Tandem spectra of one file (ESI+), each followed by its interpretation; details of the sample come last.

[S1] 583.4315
ms2 = {151.113: 6, 179.060: 5, 237.183: (5, "C15H25O2+"), 299.162: (100, "C19H23O3+"), 300.166: 38, 303.192: 7, 315.157: (7, "C19H23O4+"), 327.198: 8, 379.176: 5, 448.300: 5, 580.503: 9, 581.411: 8, 581.463: 7, 583.434: (61, "C37H59O5+ precursor")}
Assignment: Ion formula probably C37H59O5+. A better scan would help confirm this. Eluted at 10.9 min.

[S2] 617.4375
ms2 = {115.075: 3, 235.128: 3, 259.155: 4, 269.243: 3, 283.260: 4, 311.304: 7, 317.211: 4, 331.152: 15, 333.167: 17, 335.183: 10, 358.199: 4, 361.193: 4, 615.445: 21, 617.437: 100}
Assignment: Ion formula probably C35H62NaO7+. This ion alone may not settle the call. Eluted at 10.4 min.

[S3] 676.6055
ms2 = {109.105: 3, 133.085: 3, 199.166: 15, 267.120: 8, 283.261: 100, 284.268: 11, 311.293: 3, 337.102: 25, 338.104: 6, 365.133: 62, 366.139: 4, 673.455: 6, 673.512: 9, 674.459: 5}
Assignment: [M+NH4]+ of C39H78O7; a weak lead is CCCCCCCCCCCCCCCC(=O)OCCOCCOCCOCCOCCOCCCCCCCCCCCCC or something close to it. Eluted at 10.6 min.

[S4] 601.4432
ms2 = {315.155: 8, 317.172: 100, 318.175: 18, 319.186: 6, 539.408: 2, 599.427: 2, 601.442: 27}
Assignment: Ion formula probably C37H61O6+. A better scan would help confirm this. Eluted at 10.7 min.

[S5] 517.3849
ms2 = {113.061: 7, 114.063: 4, 121.102: 4, 133.102: 4, 151.112: 7, 159.120: 4, 177.126: 7, 233.114: (100, "C12H18NaO3+"), 234.115: 14, 235.130: (86, "C12H20NaO3+"), 236.133: 9, 251.121: 5, 261.145: 4, 517.391: 13}
Assignment: Ion formula probably C30H54NaO5+. This ion alone may not settle the call. Eluted at 10.3 min.

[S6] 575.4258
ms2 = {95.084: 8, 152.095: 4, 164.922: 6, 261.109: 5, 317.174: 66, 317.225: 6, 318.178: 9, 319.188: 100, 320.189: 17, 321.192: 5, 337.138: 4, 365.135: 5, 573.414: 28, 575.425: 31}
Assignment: Ion formula probably C33H60NaO6+. Eluted at 10.3 min.

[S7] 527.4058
ms2 = {107.087: 5, 109.065: 4, 119.113: 3, 121.100: 3, 134.103: 4, 151.073: (6, "C7H12NaO2+"), 160.077: 3, 243.134: (100, "C14H20NaO2+"), 244.136: 11, 445.428: 3, 451.379: 3, 525.346: 5, 525.416: 15, 527.401: (46, "C32H56NaO4+ precursor")}
Assignment: Ion formula probably C32H56NaO4+. Eluted at 10.9 min.

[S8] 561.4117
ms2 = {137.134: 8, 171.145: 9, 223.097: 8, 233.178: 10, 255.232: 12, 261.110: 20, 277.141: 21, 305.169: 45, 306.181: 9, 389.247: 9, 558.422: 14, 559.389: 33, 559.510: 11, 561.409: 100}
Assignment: Ion formula probably C32H58NaO6+. A better scan would help confirm this. Eluted at 10.3 min.

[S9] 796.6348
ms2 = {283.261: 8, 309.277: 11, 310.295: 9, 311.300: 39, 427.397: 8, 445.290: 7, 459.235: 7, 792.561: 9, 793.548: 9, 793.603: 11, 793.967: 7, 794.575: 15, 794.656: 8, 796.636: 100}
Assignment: No confident formula. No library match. Eluted at 10.8 min.

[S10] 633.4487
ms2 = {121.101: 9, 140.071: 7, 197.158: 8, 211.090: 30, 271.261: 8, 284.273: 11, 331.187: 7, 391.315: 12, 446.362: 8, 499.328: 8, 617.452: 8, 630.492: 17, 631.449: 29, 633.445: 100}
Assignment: Ion formula probably C39H62NaO5+. This ion alone may not settle the call. Eluted at 10.3 min.

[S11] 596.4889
ms2 = {109.101: (12, "C8H13+"), 133.103: 13, 139.082: 13, 149.096: (27, "C10H13O+"), 153.090: (47, "C9H13O2+"), 167.106: (52, "C10H15O2+"), 169.084: 24, 183.102: (35, "C10H15O3+"), 195.100: (100, "C11H15O3+"), 213.113: (24, "C11H17O4+"), 259.170: (13, "C17H23O2+"), 277.178: (41, "C17H25O3+"), 315.156: 17, 317.172: 13}
Assignment: Likely formula C35H62O6 ([M+NH4]+, ion C35H66NO6+). Eluted at 10.8 min.

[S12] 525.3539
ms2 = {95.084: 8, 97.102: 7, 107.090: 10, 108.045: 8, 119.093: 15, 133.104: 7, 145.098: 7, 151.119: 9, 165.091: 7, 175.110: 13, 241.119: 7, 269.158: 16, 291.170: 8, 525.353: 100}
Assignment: Ion formula probably C31H50NaO5+. Eluted at 10.7 min.

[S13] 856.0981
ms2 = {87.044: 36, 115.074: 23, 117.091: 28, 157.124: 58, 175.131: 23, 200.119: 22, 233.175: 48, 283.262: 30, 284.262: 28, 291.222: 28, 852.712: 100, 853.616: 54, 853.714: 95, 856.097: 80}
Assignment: By mass alone: 117.091 C6H13O2+, 87.044 C4H7O2+. No confident formula. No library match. Eluted at 10.7 min.

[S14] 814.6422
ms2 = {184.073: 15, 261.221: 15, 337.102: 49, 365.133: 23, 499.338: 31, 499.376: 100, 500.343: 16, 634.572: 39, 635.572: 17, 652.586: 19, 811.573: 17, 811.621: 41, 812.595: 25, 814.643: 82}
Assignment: Ion formula probably C46H88NO10+. A better scan would help confirm this. Eluted at 10.8 min.

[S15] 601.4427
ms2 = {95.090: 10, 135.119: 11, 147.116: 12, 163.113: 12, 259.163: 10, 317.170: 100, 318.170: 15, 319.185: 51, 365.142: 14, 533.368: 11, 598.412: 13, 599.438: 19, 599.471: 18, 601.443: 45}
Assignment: Ion formula probably C37H61O6+. A better scan would help confirm this. Much of the strong signal is not assigned to this ion. Eluted at 10.3 min.

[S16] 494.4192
ms2 = {93.073: 11, 99.044: (31, "C5H7O2+"), 105.037: 11, 105.069: (16, "C8H9+"), 119.085: (35, "C9H11+"), 133.101: (100, "C10H13+"), 147.115: (37, "C11H15+"), 157.103: 35, 163.075: (9, "C10H11O2+"), 175.112: (39, "C12H15O+"), 193.123: 45, 297.279: (11, "C19H37O2+"), 298.283: 8, 311.292: 11}
Assignment: Ion formula probably C30H56NO4+. A better scan would help confirm this. Eluted at 10.8 min.
Candidates for C30H52O4 [M+NH4]+, with the chance of each: 12% MOGROL, CC(CCC(O)C(C)(C)O)C1CCC2(C)C3CC=C4C(CCC(O)C4(C)C)C3(C)C(O)CC12C | 88% something else

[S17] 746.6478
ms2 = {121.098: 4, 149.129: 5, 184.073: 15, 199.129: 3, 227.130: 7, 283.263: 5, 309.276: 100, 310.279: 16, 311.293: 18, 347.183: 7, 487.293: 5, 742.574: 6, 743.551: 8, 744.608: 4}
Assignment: Ion formula probably C43H88NO8+. This ion alone may not settle the call. Eluted at 10.7 min.

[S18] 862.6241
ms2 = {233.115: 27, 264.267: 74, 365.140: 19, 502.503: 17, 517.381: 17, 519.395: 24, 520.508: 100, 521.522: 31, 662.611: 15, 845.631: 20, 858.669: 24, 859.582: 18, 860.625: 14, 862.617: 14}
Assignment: Probably Hex2Cer 34:1;O2, C46H87NO13, as [M+H]+. Eluted at 10.4 min.

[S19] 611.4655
ms2 = {95.082: 5, 119.085: (8, "C9H11+"), 149.132: (6, "C11H17+"), 191.180: (10, "C14H23+"), 195.096: 4, 210.191: 4, 217.162: 5, 223.168: (5, "C14H23O2+"), 262.248: 14, 405.351: (6, "C30H45+"), 423.361: (100, "C30H47O+"), 424.365: 25, 608.458: 6, 609.453: 5}
Assignment: Ion formula probably C39H63O5+. Eluted at 10.3 min.

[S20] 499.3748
ms2 = {93.069: (4, "C7H9+"), 119.089: 5, 133.085: 4, 133.108: 4, 134.104: 6, 142.078: 4, 147.123: 5, 215.104: (89, "C12H16NaO2+"), 216.106: 17, 243.140: 4, 247.184: 5, 307.252: 4, 496.370: 5, 499.374: (100, "C30H52NaO4+ precursor")}
Assignment: Ion formula probably C30H52NaO4+. A better scan would help confirm this. Eluted at 10.8 min.
Candidates for C30H52O4 [M+Na]+, with the chance of each: 18% Panaxatriol, CC1(C)CCCC(C)(C2CCC3(C)C2C(O)CC2C4(C)CCC(O)C(C)(C)C4C(O)CC23C)O1 | 4% CC(C)(O)C1CCC(C)(C2CCC3(C)C2C(O)CC2C4(C)CCC(O)C(C)(C)C4CCC23C)O1 | 78% something else

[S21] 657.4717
ms2 = {282.278: 10, 309.280: 8, 327.193: (6, "C21H27O3+"), 345.233: 20, 346.242: 6, 399.224: 10, 401.230: (100, "C24H33O5+"), 402.231: 17, 485.391: 5, 654.484: 10, 654.533: 28, 655.460: 9, 655.534: 7, 657.471: (58, "C40H65O7+ precursor")}
Assignment: Ion formula probably C40H65O7+. A better scan would help confirm this. Eluted at 10.7 min.

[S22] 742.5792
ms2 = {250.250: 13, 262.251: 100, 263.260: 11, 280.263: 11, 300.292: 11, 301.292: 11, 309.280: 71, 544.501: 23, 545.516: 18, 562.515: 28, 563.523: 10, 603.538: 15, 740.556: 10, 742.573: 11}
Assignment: Composition C42H80NO9+; not identified further. A better scan would help confirm this. Eluted at 10.8 min.

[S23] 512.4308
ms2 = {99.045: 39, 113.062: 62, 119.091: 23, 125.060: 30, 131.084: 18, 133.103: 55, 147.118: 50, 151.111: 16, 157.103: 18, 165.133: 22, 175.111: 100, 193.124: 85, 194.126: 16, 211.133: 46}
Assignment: Ion formula probably C30H58NO5+. A better scan would help confirm this. Eluted at 10.3 min.

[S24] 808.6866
ms2 = {117.087: 3, 133.088: 3, 177.111: 7, 184.075: 3, 271.257: 2, 283.263: (100, "C18H35O2+"), 284.266: 22, 285.274: 4, 323.266: 2, 327.282: 3, 805.559: 3, 806.587: 6, 806.630: 4, 808.687: (14, "C45H94NO10+ precursor")}
Assignment: [M+NH4]+ of C45H90O10; a weak lead is CCCCCCCCCCCCCCCC(=O)OCCOCCOCCOCCOCCOCCOCCOCCOCCCCCCCCCCCCC or something close to it. A better scan would help confirm this. Eluted at 10.4 min.
Candidates for C45H90O10 [M+NH4]+, with the chance of each: 69% CCCCCCCCCCCCCCCC(=O)OCCOCCOCCOCCOCCOCCOCCOCCOCCCCCCCCCCCCC | 31% something else

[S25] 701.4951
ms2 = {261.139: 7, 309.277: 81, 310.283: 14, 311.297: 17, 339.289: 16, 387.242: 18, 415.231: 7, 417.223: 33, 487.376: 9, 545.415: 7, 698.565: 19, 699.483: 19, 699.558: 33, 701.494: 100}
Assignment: Ion formula probably C42H69O8+. A better scan would help confirm this. Eluted at 10.7 min.

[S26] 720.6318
ms2 = {117.090: (18, "C6H13O2+"), 175.132: (14, "C9H19O3+"), 233.174: (14, "C12H25O4+"), 244.162: 10, 283.262: (100, "C18H35O2+"), 284.268: 21, 291.214: 7, 349.260: 6, 447.295: 11, 505.331: 8, 563.376: 18, 679.459: 7, 717.498: 7, 720.630: (46, "C41H86NO8+ precursor")}
Assignment: [M+NH4]+ of C41H82O8; a weak lead is CCCCCCCCCCCCCCCC(=O)OCCOCCOCCOCCOCCOCCOCCCCCCCCCCCCC or something close to it. A better scan would help confirm this. Eluted at 10.7 min.
Candidates for C41H82O8 [M+NH4]+, with the chance of each: 52% CCCCCCCCCCCCCCCC(=O)OCCOCCOCCOCCOCCOCCOCCCCCCCCCCCCC | 48% something else

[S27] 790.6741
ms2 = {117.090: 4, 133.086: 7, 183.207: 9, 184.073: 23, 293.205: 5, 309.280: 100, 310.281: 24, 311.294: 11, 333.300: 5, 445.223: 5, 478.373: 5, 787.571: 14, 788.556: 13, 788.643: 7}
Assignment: Ion formula probably C45H92NO9+. A better scan would help confirm this. Eluted at 10.4 min.

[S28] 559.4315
ms2 = {261.148: (6, "C16H21O3+"), 275.161: (100, "C15H24NaO3+"), 276.164: 11, 277.167: 2, 303.192: (4, "C17H28NaO3+"), 557.422: 2, 559.430: (13, "C33H60NaO5+ precursor")}
Assignment: Ion formula probably C33H60NaO5+. Eluted at 10.9 min.

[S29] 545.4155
ms2 = {145.100: 3, 155.106: 2, 163.113: 2, 261.145: (100, "C14H22NaO3+"), 262.149: 19, 263.150: 3, 284.271: 3, 289.170: 2, 543.397: 3, 545.415: (29, "C32H58NaO5+ precursor")}
Assignment: Ion formula probably C32H58NaO5+. Eluted at 10.5 min.

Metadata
Source: Homo sapiens
Acquired on: maXis
Study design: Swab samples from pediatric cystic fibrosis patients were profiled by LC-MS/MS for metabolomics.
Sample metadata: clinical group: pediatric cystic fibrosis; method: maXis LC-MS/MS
Title: Pediatric CF samples
Accession: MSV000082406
